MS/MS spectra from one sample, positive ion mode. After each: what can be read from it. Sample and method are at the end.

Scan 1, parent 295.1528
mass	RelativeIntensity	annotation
109.102	23	C8H13+
111.046	17	C6H7O2+
123.042	20
123.082	25	C8H11O+
137.097	27	C9H13O+
179.069	100	C8H12NaO3+
195.101	21
207.099	17	C10H16NaO3+ loss of C4H8O2
237.111	87
293.137	17
-> Tentative composition C14H24NaO5+. A better scan would help confirm this. Estimated probability 0.73. Retention 699 s.
Chance of each structure for C14H24O5 [M+Na]+: 0.10 1,2-bis[(4S)-2,2-dimethyl-1,3-dioxolan-4-yl]but-3-en-2-ol, C=CC(O)(CC1COC(C)(C)O1)C1COC(C)(C)O1 | 0.90 not listed

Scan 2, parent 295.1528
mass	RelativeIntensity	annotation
111.045	14	C6H7O2+
123.042	20
123.082	37	C8H11O+
123.118	14	C9H15+
137.099	16
179.069	100	C8H12NaO3+
235.094	15	C11H16NaO4+ loss of C3H8O
237.111	79
293.136	16
295.152	17	C14H24NaO5+ precursor
-> Tentative composition C14H24NaO5+. A better scan would help confirm this. Estimated probability 0.72. Retention 665 s.
Chance of each structure for C14H24O5 [M+Na]+: 0.10 1,2-bis[(4S)-2,2-dimethyl-1,3-dioxolan-4-yl]but-3-en-2-ol, C=CC(O)(CC1COC(C)(C)O1)C1COC(C)(C)O1 | 0.90 not listed

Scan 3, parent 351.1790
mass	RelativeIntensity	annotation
123.042	27
123.081	28	C8H11O+
179.069	23	C8H12NaO3+
193.085	20
235.095	72	C11H16NaO4+
237.109	22
291.156	22	C15H24NaO4+ loss of C2H4O2
293.136	100	C14H22NaO5+ loss of C3H6O
349.160	21
351.179	42	C17H28NaO6+ precursor
-> Ion C17H28NaO6+, likely [M+Na]+ of C17H28O6; structure open. Estimated probability 0.82. Retention 705 s.

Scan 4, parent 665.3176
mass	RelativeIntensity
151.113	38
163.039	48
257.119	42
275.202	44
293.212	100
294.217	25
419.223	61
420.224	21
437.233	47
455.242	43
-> No formula scored well. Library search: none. Retention 368 s.

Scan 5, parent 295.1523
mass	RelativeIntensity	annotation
109.102	16	C8H13+
111.082	15	C7H11O+
123.041	22
123.081	19	C8H11O+
163.075	14	C8H12NaO2+
179.069	87	C8H12NaO3+
195.100	20	C9H16NaO3+
235.095	29	C11H16NaO4+ loss of C3H8O
237.112	100
293.133	36
-> Tentative composition C14H24NaO5+. A better scan would help confirm this. Estimated probability 0.72. Retention 602 s.
Chance of each structure for C14H24O5 [M+Na]+: 0.10 1,2-bis[(4S)-2,2-dimethyl-1,3-dioxolan-4-yl]but-3-en-2-ol, C=CC(O)(CC1COC(C)(C)O1)C1COC(C)(C)O1 | 0.90 not listed

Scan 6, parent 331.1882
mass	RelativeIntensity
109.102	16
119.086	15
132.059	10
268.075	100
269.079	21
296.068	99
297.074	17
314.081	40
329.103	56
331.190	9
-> The ion is C18H28NaO4+. Another ion of the same compound would help confirm this. Some main peaks are unassigned, so the spectrum may be mixed. Retention 378 s.

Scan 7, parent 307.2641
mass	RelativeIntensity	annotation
67.055	29	C5H7+
81.071	74	C6H9+
93.071	17	C7H9+
95.086	100	C7H11+
107.086	35	C8H11+
109.101	59	C8H13+
121.102	20	C9H13+
131.087	39	C10H11+
135.118	40	C10H15+
149.132	18	C11H17+
-> Ion C20H35O2+, likely [M+H]+ of C20H34O2; structure open. Likely class: Fatty Acyls. Estimated probability 0.93. Retention 492 s.

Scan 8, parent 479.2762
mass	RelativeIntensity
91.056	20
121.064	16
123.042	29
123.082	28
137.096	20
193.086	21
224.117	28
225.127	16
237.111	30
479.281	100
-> No formula scored well. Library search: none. Retention 677 s.

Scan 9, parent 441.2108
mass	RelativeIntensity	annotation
121.062	29	C6H10NaO+
123.043	100
179.069	47	C8H12NaO3+
181.085	32	C8H14NaO3+
193.084	30	C9H14NaO3+
197.079	39	C8H14NaO4+
209.079	62	C9H14NaO4+
237.110	73
295.152	32	C14H24NaO5+
439.232	29
-> Ion C20H34NaO9+, likely [M+Na]+ of C20H34O9; structure open. A better scan would help confirm this. Estimated probability 0.81. Retention 736 s.

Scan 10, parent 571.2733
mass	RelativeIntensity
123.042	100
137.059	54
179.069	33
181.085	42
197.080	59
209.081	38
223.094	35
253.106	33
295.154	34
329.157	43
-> Formula candidates: C26H44NaO12+ (100% of fragment height). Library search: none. Retention 636 s.

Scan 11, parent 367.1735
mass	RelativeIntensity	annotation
123.042	43
123.082	25	C8H11O+
137.058	29	C6H10NaO2+
179.069	49	C8H12NaO3+
181.085	19	C8H14NaO3+
193.086	30
209.079	54	C9H14NaO4+
223.094	19	C10H16NaO4+
237.111	100
307.153	24	C15H24NaO5+ loss of C2H4O2
-> Tentative composition C17H28NaO7+. This spectrum alone may not be enough to confirm it. Estimated probability 0.70. Retention 721 s.

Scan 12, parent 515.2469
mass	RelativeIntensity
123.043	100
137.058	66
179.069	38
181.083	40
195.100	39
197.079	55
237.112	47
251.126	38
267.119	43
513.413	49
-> Tentative composition C21H35N6O9+. This spectrum alone may not be enough to confirm it. Estimated probability 0.62. Retention 588 s.

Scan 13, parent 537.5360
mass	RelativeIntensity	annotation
281.296	17	C18H37N2+
282.280	100	C18H36NO+
283.283	20
284.284	2
299.306	18	C18H39N2O+
300.308	4
537.537	2	C34H69N2O2+ precursor
-> [M+H]+ of C34H68N2O2; a weak lead is N-[2-(hexadecanoylamino)ethyl]hexadecanamide, CCCCCCCCCCCCCCCC(=O)NCCNC(=O)CCCCCCCCCCCCCCC or something close to it. Estimated probability 0.68. Retention 706 s.
Chance of each structure for C34H68N2O2 [M+H]+: 0.68 N-[2-(hexadecanoylamino)ethyl]hexadecanamide, CCCCCCCCCCCCCCCC(=O)NCCNC(=O)CCCCCCCCCCCCCCC | 0.32 not listed

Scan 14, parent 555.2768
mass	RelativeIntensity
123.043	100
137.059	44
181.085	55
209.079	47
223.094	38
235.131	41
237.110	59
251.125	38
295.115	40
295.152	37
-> Formula candidates: C26H44NaO11+ (96% of fragment height). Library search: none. Retention 734 s.

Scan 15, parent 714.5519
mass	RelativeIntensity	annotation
250.254	10	C17H32N+
262.254	100	C18H32N+
263.257	21
272.261	6	C16H34NO2+
280.264	12	C18H34NO+
516.479	24	C34H62NO2+
517.482	9
518.491	6	C34H64NO2+
534.487	16	C34H64NO3+
696.539	6	C40H74NO8+ loss of H2O
-> Tentatively the lipid HexCer 34:2;O3 (C40H75NO9, [M+H]+). Estimated probability 0.53. Retention 588 s.

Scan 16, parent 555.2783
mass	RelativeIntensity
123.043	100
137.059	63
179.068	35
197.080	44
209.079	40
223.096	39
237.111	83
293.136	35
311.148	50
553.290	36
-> Formula candidates: C26H44NaO11+ (95% of fragment height). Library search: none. Retention 733 s.

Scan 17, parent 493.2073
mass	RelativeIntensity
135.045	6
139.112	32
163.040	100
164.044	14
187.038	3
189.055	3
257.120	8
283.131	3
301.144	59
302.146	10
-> Formula candidates: C26H29N4O6+ (100% of fragment height). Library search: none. Retention 354 s.

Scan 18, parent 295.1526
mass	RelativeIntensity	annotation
109.103	16	C8H13+
121.103	19	C9H13+
123.082	16	C8H11O+
179.068	100	C8H12NaO3+
195.100	17	C9H16NaO3+
235.093	22	C11H16NaO4+ loss of C3H8O
235.131	24	C12H20NaO3+ loss of C2H4O2
237.112	96
293.136	16
295.152	23	C14H24NaO5+ precursor
-> Tentative composition C14H24NaO5+. A better scan would help confirm this. Estimated probability 0.72. Retention 634 s.
Chance of each structure for C14H24O5 [M+Na]+: 0.10 1,2-bis[(4S)-2,2-dimethyl-1,3-dioxolan-4-yl]but-3-en-2-ol, C=CC(O)(CC1COC(C)(C)O1)C1COC(C)(C)O1 | 0.90 not listed

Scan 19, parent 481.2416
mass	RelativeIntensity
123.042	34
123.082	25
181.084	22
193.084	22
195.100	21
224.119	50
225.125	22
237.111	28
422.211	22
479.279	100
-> No formula scored well. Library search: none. Retention 668 s.

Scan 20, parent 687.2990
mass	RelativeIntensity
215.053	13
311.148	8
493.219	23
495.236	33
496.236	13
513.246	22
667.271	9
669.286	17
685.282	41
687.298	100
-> Mass differences fit H2O to 669.286. Formula candidates: C34H48NaO13+ (96% of fragment height). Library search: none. Retention 357 s.

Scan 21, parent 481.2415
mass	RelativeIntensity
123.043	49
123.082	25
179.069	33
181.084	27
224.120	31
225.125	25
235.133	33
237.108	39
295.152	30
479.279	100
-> No formula scored well. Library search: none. Retention 597 s.

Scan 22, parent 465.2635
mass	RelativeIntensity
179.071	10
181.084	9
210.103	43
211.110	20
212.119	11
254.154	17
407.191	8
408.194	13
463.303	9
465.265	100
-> No formula scored well. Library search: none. Retention 642 s.

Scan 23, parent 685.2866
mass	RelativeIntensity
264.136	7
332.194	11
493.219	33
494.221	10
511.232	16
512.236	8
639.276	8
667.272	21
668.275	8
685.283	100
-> No formula scored well. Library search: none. Retention 344 s.

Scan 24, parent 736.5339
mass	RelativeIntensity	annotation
123.041	6
137.057	6	C6H10NaO2+
181.084	3	C8H14NaO3+
193.082	3
197.079	6	C8H14NaO4+
209.079	6	C9H14NaO4+
237.112	3
341.157	3
357.153	3
736.533	100	C40H75NNaO9+ precursor
-> Tentatively the lipid HexCer 34:2;O3 (C40H75NO9, [M+Na]+). Another ion of the same compound would help confirm this. Estimated probability 0.66. Retention 590 s.

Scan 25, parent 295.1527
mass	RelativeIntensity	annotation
123.042	21
179.069	98	C8H12NaO3+
195.100	22	C9H16NaO3+
207.100	15	C10H16NaO3+ loss of C4H8O2
235.095	27	C11H16NaO4+ loss of C3H8O
237.110	100
238.114	11
293.138	29
293.172	14
295.152	28	C14H24NaO5+ precursor
-> Tentative composition C14H24NaO5+. Estimated probability 0.80. Retention 732 s.
Chance of each structure for C14H24O5 [M+Na]+: 0.16 1,2-bis[(4S)-2,2-dimethyl-1,3-dioxolan-4-yl]but-3-en-2-ol, C=CC(O)(CC1COC(C)(C)O1)C1COC(C)(C)O1 | 0.84 not listed

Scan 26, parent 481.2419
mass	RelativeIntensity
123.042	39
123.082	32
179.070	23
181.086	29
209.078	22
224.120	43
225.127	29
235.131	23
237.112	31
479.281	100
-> No formula scored well. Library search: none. Retention 671 s.

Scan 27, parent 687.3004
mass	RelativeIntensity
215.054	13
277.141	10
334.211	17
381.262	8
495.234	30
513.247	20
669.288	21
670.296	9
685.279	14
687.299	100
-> Mass differences fit H2O to 669.288. No formula scored well. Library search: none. Retention 361 s.

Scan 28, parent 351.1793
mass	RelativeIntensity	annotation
123.042	28
123.081	35	C8H11O+
181.084	26	C8H14NaO3+
235.095	53	C11H16NaO4+
237.111	36
293.136	100	C14H22NaO5+ loss of C3H6O
294.142	22
349.163	21
349.197	24
351.177	39	C17H28NaO6+ precursor
-> Ion C17H28NaO6+, likely [M+Na]+ of C17H28O6; structure open. Estimated probability 0.79. Retention 672 s.

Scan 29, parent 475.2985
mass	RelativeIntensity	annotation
123.045	7
123.081	6	C8H11O+
251.048	94	C12H12O4P+
252.052	18
255.119	8	C20H15+
307.110	100	C16H20O4P+
308.114	19
363.172	78	C20H28O4P+
364.179	15
419.236	11	C24H36O4P+ loss of C4H8
-> Ion C28H44O4P+, likely [M+H]+ of C28H43O4P; structure open. Likely class: Organic phosphoric acids and derivatives. Estimated probability 0.88. Retention 501 s.
Chance of each structure for C28H43O4P [M+H]+: 0.30 bis(2,4-ditert-butylphenyl) hydrogen phosphate, CC(C)(C)c1ccc(OP(=O)(O)Oc2ccc(C(C)(C)C)cc2C(C)(C)C)c(C(C)(C)C)c1 | 0.07 bis(2,6-ditert-butylphenyl) hydrogen phosphate, CC(C)(C)c1cccc(C(C)(C)C)c1OP(=O)(O)Oc1c(C(C)(C)C)cccc1C(C)(C)C | 0.04 CC(C)(C)CC(C)(C)c1ccc(OP(=O)(O)Oc2ccc(C(C)(C)CC(C)(C)C)cc2)cc1 | 0.03 bis(3,5-ditert-butylphenyl) hydrogen phosphate, CC(C)(C)c1cc(OP(=O)(O)Oc2cc(C(C)(C)C)cc(C(C)(C)C)c2)cc(C(C)(C)C)c1 | 0.56 not listed

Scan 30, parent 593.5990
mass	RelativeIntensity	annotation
123.044	5
181.085	4
295.153	4
309.327	22	C20H41N2+
310.312	100	C20H40NO+
311.316	19
323.147	5
327.338	29	C20H43N2O+
328.341	6
593.596	7	C38H77N2O2+ precursor
-> [M+H]+ of C38H76N2O2; probably CCCCCCCCCCCCCCCCCC(=O)NCCNC(=O)CCCCCCCCCCCCCCCCC or a near isomer. Estimated probability 0.72. Retention 683 s.
Chance of each structure for C38H76N2O2 [M+H]+: 0.72 CCCCCCCCCCCCCCCCCC(=O)NCCNC(=O)CCCCCCCCCCCCCCCCC | 0.28 not listed

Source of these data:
Organism listed for the study: Homo sapiens
Acquired on: maXis
Study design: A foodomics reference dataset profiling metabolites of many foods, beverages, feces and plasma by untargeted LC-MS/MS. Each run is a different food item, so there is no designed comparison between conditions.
Material: eggplant
Extract: ethanol
Method: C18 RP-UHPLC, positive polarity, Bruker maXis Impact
Title: CIAO C18-LC-MS/MS Positive Polarity
Accession: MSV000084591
